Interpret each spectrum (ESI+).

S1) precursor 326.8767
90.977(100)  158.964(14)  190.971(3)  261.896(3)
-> Likely salt cluster ion: C2H6O6Cl2Na4K+. Confidence 0.97. Retention time: 7.5 min.

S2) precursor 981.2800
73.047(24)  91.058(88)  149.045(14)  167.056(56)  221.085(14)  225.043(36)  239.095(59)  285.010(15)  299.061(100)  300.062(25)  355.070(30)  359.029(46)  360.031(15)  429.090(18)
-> Likely siloxane background ion. Confidence 0.95. Retention time: 7.5 min.

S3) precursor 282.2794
55.055(4)  57.070(20)(C4H9+)  60.045(7)(C2H6NO+)  64.978(6)  69.070(10)(C5H9+)  71.086(19)(C5H11+)  83.086(14)(C6H11+ (loss of C12H25NO))  85.101(9)(C6H13+ (loss of C12H23NO))  89.060(7)  97.101(7)(C7H13+ (loss of C11H23NO))  111.117(3)  240.268(15)(C16H34N+ (loss of C2H2O))  242.284(100)  282.279(56)(precursor)
-> Ion formula probably C18H36NO+. Possibly formed in the source. Confidence 0.61. Retention time: 7.5 min.

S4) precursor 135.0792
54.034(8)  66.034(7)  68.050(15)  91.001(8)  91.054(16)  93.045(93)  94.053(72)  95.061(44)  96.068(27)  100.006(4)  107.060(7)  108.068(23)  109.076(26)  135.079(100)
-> Mass differences fit HCN to 108.068. Low-mass fragments fit 107.060 C6H7N2+, 95.061 C5H7N2+, 93.045 C5H5N2+, 91.054 C7H7+, 68.050 C4H6N+, 66.034 C4H4N+. Often a marker: 91.054 (benzyl or tropylium); isomers are possible. Retention time: 7.6 min.

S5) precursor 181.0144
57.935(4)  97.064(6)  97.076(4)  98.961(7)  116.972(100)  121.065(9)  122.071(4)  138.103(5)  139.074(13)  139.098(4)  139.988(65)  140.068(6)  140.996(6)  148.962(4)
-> Likely inorganic or metal-containing ion. Confidence 0.80. Retention time: 7.6 min.

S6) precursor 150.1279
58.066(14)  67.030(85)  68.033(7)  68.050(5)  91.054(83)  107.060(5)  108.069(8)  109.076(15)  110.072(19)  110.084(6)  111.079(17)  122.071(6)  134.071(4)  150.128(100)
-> Composition C10H16N+; not identified further. Retention time: 7.6 min.

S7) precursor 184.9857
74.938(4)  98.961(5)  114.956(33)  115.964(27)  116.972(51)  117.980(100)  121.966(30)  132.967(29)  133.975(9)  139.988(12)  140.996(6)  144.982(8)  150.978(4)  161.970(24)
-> Likely inorganic or metal-containing ion. Confidence 0.80. Retention time: 7.6 min.

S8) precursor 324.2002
59.050(16)(C3H7O+)  69.070(3)  87.044(100)(C4H7O2+)  90.977(13)
-> Likely formula C14H26O7 ([M+NH4]+, ion C14H30NO7+). Confidence 0.74. Retention time: 7.6 min.

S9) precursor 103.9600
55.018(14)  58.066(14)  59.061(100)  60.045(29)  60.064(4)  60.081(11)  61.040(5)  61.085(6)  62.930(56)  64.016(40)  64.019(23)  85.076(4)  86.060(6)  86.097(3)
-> Likely inorganic or metal-containing ion. This scan alone may not settle the call. Confidence 0.78. Retention time: 7.6 min.

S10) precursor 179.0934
58.066(48)(C3H8N+ (loss of C5H3N3O))  68.050(4)(C4H6N+ (loss of C4H5N3O))  91.054(25)  95.061(24)(C5H7N2+ (loss of C3H4N2O))  96.056(5)(C4H6N3+ (loss of C4H5NO))  110.071(6)(C5H8N3+ (loss of C3H3NO))  119.049(100)  120.052(17)  121.065(4)  136.087(7)(C7H10N3+ (loss of HNCO))  137.082(89)(C6H9N4+ (loss of C2H2O))  138.066(4)(C6H8N3O+ (loss of C2H3N))  138.102(8)  179.093(14)(precursor)
-> Composition C8H11N4O+; not identified further. Confidence 0.99. Retention time: 7.6 min.

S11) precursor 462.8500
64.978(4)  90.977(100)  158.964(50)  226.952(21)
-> Likely salt cluster ion: C4H8O10Cl2Na6K+. Confidence 0.87. Retention time: 7.7 min.

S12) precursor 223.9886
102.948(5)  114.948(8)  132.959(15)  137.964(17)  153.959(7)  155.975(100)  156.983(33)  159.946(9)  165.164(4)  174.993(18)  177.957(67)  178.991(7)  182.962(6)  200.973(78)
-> Likely inorganic or metal-containing ion. Confidence 0.80. Retention time: 7.7 min.

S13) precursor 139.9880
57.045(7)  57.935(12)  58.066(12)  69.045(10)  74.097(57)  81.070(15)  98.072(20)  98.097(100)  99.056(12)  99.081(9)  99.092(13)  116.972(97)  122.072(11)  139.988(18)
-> Likely inorganic or metal-containing ion. This scan alone may not settle the call. Confidence 0.78. Retention time: 7.7 min.

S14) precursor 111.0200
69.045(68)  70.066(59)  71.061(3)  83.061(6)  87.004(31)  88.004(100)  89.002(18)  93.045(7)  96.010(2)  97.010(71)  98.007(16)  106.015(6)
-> Not annotated. Retention time: 7.7 min.

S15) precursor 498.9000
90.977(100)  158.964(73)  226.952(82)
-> Likely salt cluster ion: C7H3O10F6Na6+. Confidence 0.96. Retention time: 7.7 min.

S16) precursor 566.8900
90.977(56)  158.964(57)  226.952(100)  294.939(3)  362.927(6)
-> Likely inorganic or metal-containing ion. Confidence 0.80. Retention time: 7.7 min.

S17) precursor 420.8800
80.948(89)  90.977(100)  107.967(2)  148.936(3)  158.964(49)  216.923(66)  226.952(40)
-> Likely inorganic or metal-containing ion. Confidence 0.80. Retention time: 7.7 min.

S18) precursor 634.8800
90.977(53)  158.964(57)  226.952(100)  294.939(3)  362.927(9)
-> Likely inorganic or metal-containing ion. Confidence 0.80. Retention time: 7.7 min.

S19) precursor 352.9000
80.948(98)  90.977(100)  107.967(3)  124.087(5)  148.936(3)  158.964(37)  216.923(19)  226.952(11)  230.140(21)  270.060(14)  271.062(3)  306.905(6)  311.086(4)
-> Likely inorganic or metal-containing ion. Confidence 0.80. Retention time: 7.7 min.

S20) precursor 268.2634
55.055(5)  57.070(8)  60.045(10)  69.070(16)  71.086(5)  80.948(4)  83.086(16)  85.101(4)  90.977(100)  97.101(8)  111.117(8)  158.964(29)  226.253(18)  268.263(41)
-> Ion formula probably C17H34NO+. Much of the strong signal is not assigned to this ion. Retention time: 7.7 min.

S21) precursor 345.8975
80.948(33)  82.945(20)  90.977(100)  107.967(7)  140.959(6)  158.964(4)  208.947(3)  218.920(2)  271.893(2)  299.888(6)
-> Likely inorganic or metal-containing ion. This scan alone may not settle the call. Confidence 0.66. Retention time: 7.7 min.

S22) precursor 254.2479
55.055(10)(C4H7+ (loss of C12H25NO))  57.071(17)(C4H9+ (loss of C12H23NO))  60.045(20)(C2H6NO+ (loss of C14H26))  69.070(34)(C5H9+ (loss of C11H23NO))  71.086(7)(C5H11+ (loss of C11H21NO))  83.086(29)(C6H11+ (loss of C10H21NO))  85.102(6)(C6H13+ (loss of C10H19NO))  97.101(22)(C7H13+ (loss of C9H19NO))  111.117(17)(C8H15+ (loss of C8H17NO))  125.132(8)(C9H17+ (loss of C7H15NO))  133.065(11)  159.081(34)  212.238(48)(C14H30N+ (loss of C2H2O))  254.248(100)(precursor)
-> Likely formula C16H31NO ([M+H]+, ion C16H32NO+). Confidence 0.79. Retention time: 7.7 min.

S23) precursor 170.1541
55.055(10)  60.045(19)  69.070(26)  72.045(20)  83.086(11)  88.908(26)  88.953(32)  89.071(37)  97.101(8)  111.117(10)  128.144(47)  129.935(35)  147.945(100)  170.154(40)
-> Likely formula C10H19NO ([M+H]+, ion C10H20NO+). Much of the strong signal is not assigned to this ion. Retention time: 7.7 min.

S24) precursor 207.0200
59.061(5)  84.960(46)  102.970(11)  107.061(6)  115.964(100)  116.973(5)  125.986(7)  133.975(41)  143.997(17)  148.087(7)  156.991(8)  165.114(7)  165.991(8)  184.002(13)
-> Likely inorganic or metal-containing ion. Confidence 0.80. Retention time: 7.7 min.

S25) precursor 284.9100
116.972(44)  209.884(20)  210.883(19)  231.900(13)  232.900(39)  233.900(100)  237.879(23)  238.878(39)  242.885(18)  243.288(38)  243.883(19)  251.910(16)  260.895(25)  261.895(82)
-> Likely inorganic or metal-containing ion. Confidence 0.80. Retention time: 7.7 min.

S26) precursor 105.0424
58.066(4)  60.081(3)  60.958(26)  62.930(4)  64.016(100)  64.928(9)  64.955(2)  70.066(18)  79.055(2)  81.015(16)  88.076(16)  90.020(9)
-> Not annotated. Retention time: 7.7 min.

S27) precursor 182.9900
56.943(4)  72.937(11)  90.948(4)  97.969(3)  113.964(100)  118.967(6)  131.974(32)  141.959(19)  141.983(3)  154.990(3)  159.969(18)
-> Likely inorganic or metal-containing ion. Confidence 0.80. Retention time: 7.7 min.

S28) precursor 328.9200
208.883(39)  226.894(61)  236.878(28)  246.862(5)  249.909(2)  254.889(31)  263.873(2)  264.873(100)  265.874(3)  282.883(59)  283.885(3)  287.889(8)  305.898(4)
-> Likely inorganic or metal-containing ion. Confidence 0.80. Retention time: 7.7 min.

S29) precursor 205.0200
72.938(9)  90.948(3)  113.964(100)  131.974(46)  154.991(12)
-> Likely inorganic or metal-containing ion. Confidence 0.80. Retention time: 7.7 min.

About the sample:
Organism or sample type: Homo sapiens
Acquired on: Q Exactive
Material: standard mix of compounds
Method: C18 positive ESI, Q Exactive
Run type: standard
Dataset: Amerindians UrbanizationGradient
MassIVE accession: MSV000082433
